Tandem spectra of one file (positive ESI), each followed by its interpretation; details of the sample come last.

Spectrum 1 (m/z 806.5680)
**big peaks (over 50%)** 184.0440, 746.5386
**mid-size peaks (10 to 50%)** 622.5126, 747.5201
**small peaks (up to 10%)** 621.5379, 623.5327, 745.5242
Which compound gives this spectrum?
Tentative composition C46H81NO8P+. Elutes at 1076 s.

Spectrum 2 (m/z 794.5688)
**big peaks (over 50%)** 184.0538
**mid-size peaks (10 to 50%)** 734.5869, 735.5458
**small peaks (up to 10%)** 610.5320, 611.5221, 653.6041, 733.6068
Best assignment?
Tentative composition C45H81NO8P+. This scan alone may not settle the call. Elutes at 1082 s.

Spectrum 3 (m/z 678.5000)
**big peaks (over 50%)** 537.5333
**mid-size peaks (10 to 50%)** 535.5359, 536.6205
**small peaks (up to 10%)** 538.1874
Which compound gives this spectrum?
Likely inorganic or metal-containing ion. Elutes at 1084 s.

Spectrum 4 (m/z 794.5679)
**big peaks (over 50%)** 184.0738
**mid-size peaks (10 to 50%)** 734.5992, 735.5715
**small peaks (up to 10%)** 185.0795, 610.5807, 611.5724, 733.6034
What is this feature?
Tentative composition C45H81NO8P+. Class: Glycerophospholipids. Elutes at 1106 s.

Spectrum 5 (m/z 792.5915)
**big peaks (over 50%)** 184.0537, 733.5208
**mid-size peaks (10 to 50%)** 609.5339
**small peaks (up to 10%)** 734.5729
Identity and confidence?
Losses from the precursor: C3H9N to 733.5208. Tentative composition C46H83NO7P+. This scan alone may not settle the call. Elutes at 1110 s.

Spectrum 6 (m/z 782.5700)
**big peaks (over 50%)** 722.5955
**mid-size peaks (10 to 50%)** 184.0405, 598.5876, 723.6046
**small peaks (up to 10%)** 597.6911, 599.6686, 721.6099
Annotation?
Tentative composition C44H81NO8P+. Elutes at 1145 s.

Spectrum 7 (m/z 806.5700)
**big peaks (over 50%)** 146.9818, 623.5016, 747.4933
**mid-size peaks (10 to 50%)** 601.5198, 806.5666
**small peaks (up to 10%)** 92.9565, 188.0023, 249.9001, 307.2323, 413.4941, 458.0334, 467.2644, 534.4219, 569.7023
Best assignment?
Tentative composition C44H82NNaO8P+. Elutes at 1146 s.

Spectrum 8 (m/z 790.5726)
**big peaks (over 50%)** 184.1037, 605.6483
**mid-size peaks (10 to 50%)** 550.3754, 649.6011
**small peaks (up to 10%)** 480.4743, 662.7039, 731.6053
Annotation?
Tentative composition C46H81NO7P+. This scan alone may not settle the call. Much of the strong signal is not assigned to this ion. Elutes at 1151 s.

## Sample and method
Source: Homo sapiens
MS platform: LTQ Velos ETD
Study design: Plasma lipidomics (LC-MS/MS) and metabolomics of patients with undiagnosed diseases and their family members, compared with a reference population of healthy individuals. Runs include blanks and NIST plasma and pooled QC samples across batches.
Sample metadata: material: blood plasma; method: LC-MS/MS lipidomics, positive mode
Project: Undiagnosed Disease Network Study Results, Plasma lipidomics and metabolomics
